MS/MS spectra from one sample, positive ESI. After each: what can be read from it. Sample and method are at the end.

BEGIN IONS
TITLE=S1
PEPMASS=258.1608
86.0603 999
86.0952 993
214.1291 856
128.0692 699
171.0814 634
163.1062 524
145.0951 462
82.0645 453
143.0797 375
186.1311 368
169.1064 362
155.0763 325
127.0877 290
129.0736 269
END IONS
Small ions: 86.0952 C5H12N+, 86.0603 C4H8NO+, 82.0645 C5H8N+. Commonly read as 86.0952 (leucine or isoleucine immonium), though other structures fit. Formula: undetermined. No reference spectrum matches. Retention 2.0 min.

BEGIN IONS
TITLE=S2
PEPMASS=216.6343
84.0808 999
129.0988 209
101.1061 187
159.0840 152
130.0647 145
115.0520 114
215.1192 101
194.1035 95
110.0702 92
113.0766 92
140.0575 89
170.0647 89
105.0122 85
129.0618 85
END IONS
Formula: undetermined. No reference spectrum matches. Retention 2.1 min.

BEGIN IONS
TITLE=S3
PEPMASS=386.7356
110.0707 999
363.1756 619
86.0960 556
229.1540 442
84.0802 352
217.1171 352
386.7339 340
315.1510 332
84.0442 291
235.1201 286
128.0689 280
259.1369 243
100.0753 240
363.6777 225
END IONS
Small ions: 86.0960 C5H12N+, 84.0802 C5H10N+, 84.0442 C4H6NO+. Commonly read as 86.0960 (leucine or isoleucine immonium), 84.0802 (lysine or pipecolate immonium), 84.0442 (glutamate or glutamine fragment), though other structures fit. Formula: undetermined. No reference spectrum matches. Retention 1.9 min.

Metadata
Study organism: Homo sapiens
MS platform: maXis
Material: culture supernatant
Strain: Lactobacillus iners UPII 143-D
Medium: reinforced clostridial medium
Setting: aerobic
Extract: SPE, 100% methanol elution
Method: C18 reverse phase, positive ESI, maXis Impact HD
Title: HMP cultures full set
Accession: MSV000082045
